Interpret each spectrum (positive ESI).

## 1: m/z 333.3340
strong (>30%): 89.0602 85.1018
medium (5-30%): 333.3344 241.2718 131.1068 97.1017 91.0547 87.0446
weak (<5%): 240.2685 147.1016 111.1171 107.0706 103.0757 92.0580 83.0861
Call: Best ion formula, uncertain: C23H42N+. What was isolated is the M+1 isotope of that ion. RT = 11.0 min

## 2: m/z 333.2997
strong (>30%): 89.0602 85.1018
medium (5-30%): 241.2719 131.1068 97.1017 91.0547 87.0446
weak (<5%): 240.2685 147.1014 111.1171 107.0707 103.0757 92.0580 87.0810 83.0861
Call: [M+H]+ of C19H40O4; a weak lead is 2-[2-(2-tridecoxyethoxy)ethoxy]ethanol, CCCCCCCCCCCCCOCCOCCOCCO or something close to it. RT = 11.0 min.
Fragment ions: 85.1018 = C6H13+ | 87.0446 = C4H7O2+ | 91.0547 = C7H7+ | 97.1017 = C7H13+ | 131.1068 = C7H15O2+

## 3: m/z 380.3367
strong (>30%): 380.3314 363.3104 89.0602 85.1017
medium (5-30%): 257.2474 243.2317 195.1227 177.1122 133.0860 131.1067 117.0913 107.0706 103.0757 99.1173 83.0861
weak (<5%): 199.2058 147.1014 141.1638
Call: [M+NH4]+ of C20H42O5; probably 3,6,9,12-Tetraoxatetracosan-1-ol, CCCCCCCCCCCCOCCOCCOCCOCCO or a near isomer. RT = 11.0 min.
Fragment ions: 83.0861 = C6H11+ | 85.1017 = C6H13+ | 99.1173 = C7H15+ | 103.0757 = C5H11O2+ | 107.0706 = C4H11O3+ | 117.0913 = C6H13O2+ | 131.1067 = C7H15O2+ | 141.1638 = C10H21+ | 147.1014 = C7H15O3+ | 195.1227 = C8H19O5+ | 199.2058 = C13H27O+
Chance of each structure for C20H42O5 [M+NH4]+: 3,6,9,12-Tetraoxatetracosan-1-ol, CCCCCCCCCCCCOCCOCCOCCOCCO: 32% | CCCCCCCCCCOCCOCCOCC(C)OCC(C)O (in silico): 7% | other: 61%

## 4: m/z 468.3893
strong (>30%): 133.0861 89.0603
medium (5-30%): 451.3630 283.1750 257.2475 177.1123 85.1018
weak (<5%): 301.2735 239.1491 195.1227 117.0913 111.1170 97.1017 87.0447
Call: C24H54NO7+; most likely C24H50O7 as [M+NH4]+. No structure assigned. RT = 11.0 min.
Fragment ions: 85.1018 = C6H13+ | 257.2475 = C16H33O2+ | 283.1750 = C12H27O7+
Chance of each structure for C24H50O7 [M+NH4]+: Hexaethylene glycol monododecyl ether, CCCCCCCCCCCCOCCOCCOCCOCCOCCOCCO: 38% | CCCCCCCCCCC(C)OCCOCCOCCOCCOCCOCCO (in silico): 5% | other: 57%

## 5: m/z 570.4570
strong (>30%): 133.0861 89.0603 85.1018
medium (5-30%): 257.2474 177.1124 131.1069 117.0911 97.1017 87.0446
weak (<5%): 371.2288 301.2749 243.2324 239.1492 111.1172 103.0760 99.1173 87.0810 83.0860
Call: C29H64NO9+; most likely C29H60O9 as [M+NH4]+. No structure assigned. RT = 11.0 min.
Fragment ions: 85.1018 = C6H13+ | 87.0446 = C4H7O2+ | 87.0810 = C5H11O+ | 89.0603 = C4H9O2+ | 97.1017 = C7H13+ | 117.0911 = C6H13O2+ | 131.1069 = C7H15O2+ | 133.0861 = C6H13O3+ | 177.1124 = C8H17O4+ | 239.1492 = C10H23O6+ | 257.2474 = C16H33O2+ | 371.2288 = C16H35O9+
Chance of each structure for C29H60O9 [M+NH4]+: CCCCCCCCCCCCCOCCOCCOCCOCCOCCOCCOCCOCCO: 24% | CCCCCCCCCCCCOCCOCCOCCOCCOCCOCCOCCOCCOC: 4% | CC(C)CCCCCCCCCCOCCOCCOCCOCCOCCOCCOCCOCCO: 3% | other: 69%

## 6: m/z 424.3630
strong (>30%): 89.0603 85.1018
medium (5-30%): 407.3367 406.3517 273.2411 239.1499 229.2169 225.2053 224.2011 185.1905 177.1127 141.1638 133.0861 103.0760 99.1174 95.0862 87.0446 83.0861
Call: [M+NH4]+ of C22H46O6; a weak lead is Laureth-5, CCCCCCCCCCCCOCCOCCOCCOCCOCCO or something close to it. RT = 11.1 min.
Fragment ions: 83.0861 = C6H11+ | 85.1018 = C6H13+ | 87.0446 = C4H7O2+ | 95.0862 = C7H11+ | 99.1174 = C7H15+ | 103.0760 = C5H11O2+ | 141.1638 = C10H21+ | 185.1905 = C12H25O+ | 224.2011 = C14H26NO+ | 229.2169 = C14H29O2+ | 239.1499 = C10H23O6+

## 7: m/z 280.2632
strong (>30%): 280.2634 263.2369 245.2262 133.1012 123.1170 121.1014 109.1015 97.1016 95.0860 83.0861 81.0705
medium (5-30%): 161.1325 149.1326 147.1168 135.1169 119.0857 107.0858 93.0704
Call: Probably FA 18:2 amide, C18H33NO, as [M+H]+. RT = 11.0 min.
Fragment ions: 81.0705 = C6H9+ | 83.0861 = C6H11+ | 93.0704 = C7H9+ | 95.0860 = C7H11+ | 97.1016 = C7H13+ | 107.0858 = C8H11+ | 109.1015 = C8H13+ | 119.0857 = C9H11+ | 121.1014 = C9H13+ | 123.1170 = C9H15+ | 133.1012 = C10H13+ | 135.1169 = C10H15+ | 147.1168 = C11H15+ | 149.1326 = C11H17+ | 245.2262 = C18H29+ loss of H2O + NH3 | 263.2369 = C18H31O+ loss of NH3 | 280.2634 = C18H34NO+ (precursor)

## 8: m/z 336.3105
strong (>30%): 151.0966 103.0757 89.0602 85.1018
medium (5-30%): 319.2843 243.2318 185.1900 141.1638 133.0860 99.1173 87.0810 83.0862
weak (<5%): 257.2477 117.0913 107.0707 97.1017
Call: [M+NH4]+ of C18H38O4; a weak lead is Triethylene Glycol Monododecyl Ether, CCCCCCCCCCCCOCCOCCOCCO or something close to it. RT = 11.0 min.
Fragment ions: 83.0862 = C6H11+ | 85.1018 = C6H13+ | 87.0810 = C5H11O+ | 99.1173 = C7H15+ | 103.0757 = C5H11O2+ | 141.1638 = C10H21+ | 151.0966 = C6H15O4+ | 243.2318 = C15H31O2+ loss of C3H11NO2

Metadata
Source given for the study: environmental samples
Mass spectrometer: Q Exactive
Preparation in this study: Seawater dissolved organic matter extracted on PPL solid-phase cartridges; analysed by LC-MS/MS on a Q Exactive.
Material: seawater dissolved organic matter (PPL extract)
Extract: PPL solid phase extraction
Setting: coastal survey (MBHUI)
Study: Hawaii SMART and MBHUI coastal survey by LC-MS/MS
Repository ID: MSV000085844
